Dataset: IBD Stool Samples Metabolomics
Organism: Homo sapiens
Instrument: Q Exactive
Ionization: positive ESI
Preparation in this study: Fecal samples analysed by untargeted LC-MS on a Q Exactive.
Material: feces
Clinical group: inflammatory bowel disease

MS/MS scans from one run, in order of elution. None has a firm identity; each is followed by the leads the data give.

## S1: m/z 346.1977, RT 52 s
72.0811 [100%] "C4H10N+"
84.0445 [14%] "C4H6NO+"
86.0966 [16%] "C5H12N+"
102.0551 [15%] "C4H8NO2+"
118.0865 [91%] "C5H12NO2+"
126.0553 [7%] "C6H8NO2+"
138.0918 [8%] "C8H12NO+"
144.0658 [8%] "C6H10NO3+"
154.0500 [7%] "C7H8NO3+ (loss of C8H20N2O3)"
156.1020 [7%] "C8H14NO2+ (loss of C7H14N2O4)"
171.0766 [9%] "C7H11N2O3+ (loss of C8H17NO3)"
183.1133 [74%] "C9H15N2O2+ (loss of C6H13NO4)"
184.1169 [9%]
189.0874 [20%] "C7H13N2O4+ (loss of C8H15NO2)"
201.1239 [68%] "C9H17N2O3+ (loss of C6H11NO3)"
211.1080 [16%] "C10H15N2O3+ (loss of C5H13NO3)"
217.0820 [15%] "C8H13N2O5+ (loss of C7H15NO)"
229.1186 [11%] "C10H17N2O4+ (loss of C5H11NO2)"
What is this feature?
[M+H]+ of C15H27N3O6; a weak lead is Glu-Val-Val, CC(C)C(NC(=O)C(NC(=O)C(N)CCC(=O)O)C(C)C)C(=O)O or something close to it. Class: Polypeptides.
Candidates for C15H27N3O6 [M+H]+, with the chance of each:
  Glu-Val-Val, CC(C)C(NC(=O)C(NC(=O)C(N)CCC(=O)O)C(C)C)C(=O)O (61%)
  none of these (39%)

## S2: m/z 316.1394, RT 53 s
70.0655 [30%] "C4H8N+"
72.0811 [23%] "C4H10N+"
84.0445 [14%] "C4H6NO+"
84.0809 [30%] "C5H10N+"
86.0965 [100%] "C5H12N+"
110.0714 [19%]
116.0707 [32%] "C5H10NO2+"
129.1026 [15%]
132.1022 [44%] "C6H14NO2+ (loss of C8H8O5)"
141.0661 [33%]
158.0927 [13%]
159.0765 [58%]
173.1288 [35%]
187.0716 [29%]
201.1238 [16%]
253.0711 [12%] "C12H13O6+ (loss of C2H9NO)"
271.0814 [15%] "C12H15O7+ (loss of C2H7N)"
299.1713 [13%]
Best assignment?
Tentative composition C14H22NO7+. Another ion of the same compound would help confirm this.

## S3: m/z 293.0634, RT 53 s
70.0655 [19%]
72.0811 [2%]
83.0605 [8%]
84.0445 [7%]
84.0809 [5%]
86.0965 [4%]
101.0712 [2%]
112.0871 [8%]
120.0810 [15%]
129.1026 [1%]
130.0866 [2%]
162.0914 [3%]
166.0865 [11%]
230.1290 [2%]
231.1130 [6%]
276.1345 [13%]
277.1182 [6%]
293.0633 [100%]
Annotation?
Small ions: 130.0866 C6H12NO2+, 129.1026 C6H13N2O+, 112.0871 C5H10N3+, 101.0712 C4H9N2O+, 86.0965 C5H12N+, 84.0809 C5H10N+, 84.0445 C4H6NO+, 83.0605 C4H7N2+, 72.0811 C4H10N+, 70.0655 C4H8N+. No formula scored well. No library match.

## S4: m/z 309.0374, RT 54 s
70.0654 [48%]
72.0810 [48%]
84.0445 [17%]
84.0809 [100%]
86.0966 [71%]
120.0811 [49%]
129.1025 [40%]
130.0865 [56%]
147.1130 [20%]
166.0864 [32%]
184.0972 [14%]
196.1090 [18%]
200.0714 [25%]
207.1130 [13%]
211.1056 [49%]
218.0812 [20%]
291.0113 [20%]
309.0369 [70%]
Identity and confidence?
Small ions: 130.0865 C6H12NO2+, 86.0966 C5H12N+, 84.0809 C5H10N+, 84.0445 C4H6NO+, 72.0810 C4H10N+, 70.0654 C4H8N+. No formula scored well. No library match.

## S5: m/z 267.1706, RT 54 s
72.0811 [71%] "C4H10N+ (*CCCCN)"
137.0601 [52%] "C8H9O2+ (*Cc1ccc(O)c(OC)c1)"
138.0634 [5%]
179.0706 [20%] "C10H11O3+ (*C(=O)CCc1ccc(O)c(OC)c1)"
250.1439 [100%] "C14H20NO3+ (loss of NH3)"
251.1474 [15%]
267.1705 [81%] "C14H23N2O3+ precursor"
Identity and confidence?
Likely COc1cc(CCC(=O)NCCCCN)ccc1O (C14H22N2O3, [M+H]+).
Candidates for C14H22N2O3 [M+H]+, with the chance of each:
  COc1cc(CCC(=O)NCCCCN)ccc1O (76%)
  none of these (24%)

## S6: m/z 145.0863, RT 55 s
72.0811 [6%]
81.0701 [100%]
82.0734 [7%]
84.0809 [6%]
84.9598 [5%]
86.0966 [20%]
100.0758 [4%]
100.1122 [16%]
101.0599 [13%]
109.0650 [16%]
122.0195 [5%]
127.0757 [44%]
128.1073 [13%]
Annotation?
Losses from the precursor: H2O to 127.0757, 2 H2O to 109.0650, CH2O2 + H2O to 81.0701. Small ions: 127.0757 C7H11O2+, 101.0599 C5H9O2+, 84.0809 C5H10N+, 81.0701 C6H9+, 72.0811 C4H10N+. No formula scored well. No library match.

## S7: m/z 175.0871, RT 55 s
70.0655 [14%] "C4H8N+ (loss of C6H3NO)"
72.0811 [10%]
100.0758 [71%]
101.0792 [9%]
106.9922 [15%]
113.0710 [12%]
118.0653 [72%] "C8H8N+ (loss of C2H3NO)"
120.0809 [12%] "C8H10N+ (loss of C2HNO)"
125.0029 [27%]
128.9511 [30%]
130.0655 [36%] "C9H8N+ (loss of CH3NO)"
135.9459 [12%]
146.9617 [9%]
157.0762 [100%] "C10H9N2+ (loss of H2O)"
158.0603 [32%] "C10H8NO+ (loss of NH3)"
158.0799 [13%]
159.0765 [29%]
175.0871 [13%] "C10H11N2O+ precursor"
Which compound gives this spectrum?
Ion C10H11N2O+, likely [M+H]+ of C10H10N2O; structure open.
Candidates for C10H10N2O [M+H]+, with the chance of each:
  2-amino-1-(1H-indol-3-yl)ethanone, NCC(=O)c1c[nH]c2ccccc12 (33%)
  none of these (67%)

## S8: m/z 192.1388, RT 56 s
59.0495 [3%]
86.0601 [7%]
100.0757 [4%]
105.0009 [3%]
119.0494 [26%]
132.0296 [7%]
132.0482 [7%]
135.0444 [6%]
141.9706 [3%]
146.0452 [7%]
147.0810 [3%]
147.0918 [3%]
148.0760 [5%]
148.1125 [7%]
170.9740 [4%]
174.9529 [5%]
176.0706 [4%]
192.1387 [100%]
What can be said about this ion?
[M+H]+ of C12H17NO; best candidate, uncertain: DEET, CCN(CC)C(=O)c1cccc(C)c1.

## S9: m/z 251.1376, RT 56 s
60.0449 [15%] "C2H6NO+ (loss of C9H14NNaO2)"
70.0655 [23%] "C4H8N+ (loss of C7H12NNaO3)"
72.0811 [30%] "C4H10N+ (loss of C7H10NNaO3)"
84.0810 [29%] "C5H10N+ (loss of C6H10NNaO3)"
86.0966 [55%] "C5H12N+ (loss of C6H8NNaO3)"
110.0714 [11%]
120.0812 [28%] "C8H10N+ (loss of C3H10NNaO3)"
129.1026 [15%] "C6H13N2O+ (loss of C5H7NaO2)"
137.0602 [16%] "C8H9O2+ (loss of C3H11N2NaO)"
138.0530 [52%] "C5H9NNaO2+ (loss of C6H11NO)"
148.1124 [12%] "C10H14N+ (loss of CH6NNaO3)"
151.0393 [18%]
154.0840 [47%] "C6H13NNaO2+ (loss of C5H7NO)"
166.0865 [30%] "C9H12NO2+ (loss of C2H8NNaO)"
206.1179 [12%]
207.1131 [12%]
233.0922 [11%]
251.1372 [100%] "C11H20N2NaO3+ precursor"
What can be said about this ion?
Tentative composition C11H20N2NaO3+.

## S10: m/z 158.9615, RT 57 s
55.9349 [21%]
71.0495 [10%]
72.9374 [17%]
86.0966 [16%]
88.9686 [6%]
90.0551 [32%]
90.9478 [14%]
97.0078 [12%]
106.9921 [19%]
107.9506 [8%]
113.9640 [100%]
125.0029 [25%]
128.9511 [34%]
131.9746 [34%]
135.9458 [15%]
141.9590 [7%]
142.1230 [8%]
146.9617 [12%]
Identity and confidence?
Probably not a sample metabolite as such: iron adduct ion, FeC3H5NO3+.

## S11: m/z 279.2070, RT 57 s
70.0655 [12%] "C4H8N+"
72.0811 [14%] "C4H10N+"
84.0810 [100%] "C5H10N+ (loss of C11H17NO2)"
86.0966 [18%] "C5H12N+ (loss of C11H15NO2)"
87.0554 [11%] "C3H7N2O+ (loss of C13H20O)"
116.0709 [14%] "C5H10NO2+ (loss of C11H17N)"
120.0812 [26%] "C8H10N+ (loss of C8H17NO2)"
130.0866 [37%] "C6H12NO2+ (loss of C10H15N)"
136.0762 [13%] "C8H10NO+ (loss of C8H17NO)"
149.0237 [14%]
150.1280 [77%] "C10H16N+ (loss of C6H11NO2)"
175.0870 [13%]
177.1025 [13%] "C10H13N2O+ (loss of C6H14O)"
188.0711 [60%]
200.0713 [16%]
221.0926 [10%]
246.0761 [14%]
279.2069 [55%] "C16H27N2O2+ precursor"
What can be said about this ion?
Tentative composition C16H27N2O2+.

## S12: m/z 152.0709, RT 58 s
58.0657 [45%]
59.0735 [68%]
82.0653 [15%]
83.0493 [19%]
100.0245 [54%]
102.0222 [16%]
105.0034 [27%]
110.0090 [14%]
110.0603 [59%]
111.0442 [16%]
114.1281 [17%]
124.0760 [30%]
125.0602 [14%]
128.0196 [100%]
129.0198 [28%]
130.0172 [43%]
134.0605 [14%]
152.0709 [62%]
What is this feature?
Tentative composition C8H10NO2+.

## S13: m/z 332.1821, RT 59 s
72.0811 [31%] "C4H10N+"
86.0966 [34%] "C5H12N+"
102.0551 [9%] "C4H8NO2+"
118.0865 [6%] "C5H12NO2+"
127.0870 [11%] "C6H11N2O+"
132.1023 [12%] "C6H14NO2+"
142.0867 [7%] "C7H12NO2+ (loss of C7H14N2O4)"
155.0818 [8%] "C7H11N2O2+ (loss of C7H15NO4)"
169.0975 [6%] "C8H13N2O2+ (loss of C6H13NO4)"
173.0924 [15%] "C7H13N2O3+ (loss of C7H13NO3)"
175.0870 [8%] "C10H11N2O+ (loss of C4H15NO5)"
187.1082 [100%] "C8H15N2O3+ (loss of C6H11NO3)"
188.1116 [9%]
199.1811 [5%] "C11H23N2O+ (loss of C3H3NO5)"
201.0876 [11%] "C8H13N2O4+ (loss of C6H13NO2)"
215.1029 [19%] "C9H15N2O4+ (loss of C5H11NO2)"
221.0923 [17%] "C11H13N2O3+ (loss of C3H13NO3)"
What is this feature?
[M+H]+ of C14H25N3O6; a weak lead is Asp-Val-Val, CC(C)C(NC(=O)C(NC(=O)C(N)CC(=O)O)C(C)C)C(=O)O or something close to it. Class: Polypeptides.
Candidates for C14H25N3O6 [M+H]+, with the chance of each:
  Asp-Val-Val, CC(C)C(NC(=O)C(NC(=O)C(N)CC(=O)O)C(C)C)C(=O)O (61%)
  none of these (39%)

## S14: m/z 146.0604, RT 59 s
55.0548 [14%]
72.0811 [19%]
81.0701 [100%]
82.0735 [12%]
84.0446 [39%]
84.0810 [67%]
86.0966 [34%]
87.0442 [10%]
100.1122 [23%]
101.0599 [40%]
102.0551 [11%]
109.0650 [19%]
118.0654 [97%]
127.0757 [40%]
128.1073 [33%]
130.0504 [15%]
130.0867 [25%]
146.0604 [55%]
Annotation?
The ion is C9H8NO+. This scan alone may not settle the call. Some main peaks are unassigned, so the spectrum may be mixed.

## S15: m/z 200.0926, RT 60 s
86.0966 [7%] "C5H12N+ (loss of C4H2O4)"
114.0665 [14%]
126.0917 [19%] "C7H12NO+ (loss of C2H2O3)"
127.0393 [7%] "C6H7O3+ (loss of C3H7NO)"
128.9512 [22%]
131.9746 [15%]
135.9457 [9%]
136.0762 [7%] "C8H10NO+ (loss of CH2O2 + H2O)"
137.0601 [12%] "C8H9O2+ (loss of CH5NO2)"
137.0964 [13%]
139.0759 [9%] "C8H11O2+ (loss of CH3NO2)"
146.9617 [8%]
154.0865 [100%] "C8H12NO2+ (loss of CH2O2)"
155.0899 [11%]
158.9616 [8%]
165.0916 [9%]
182.0816 [14%] "C9H12NO3+ (loss of H2O)"
200.0922 [20%] "C9H14NO4+ precursor"
Annotation?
Tentative composition C9H14NO4+.
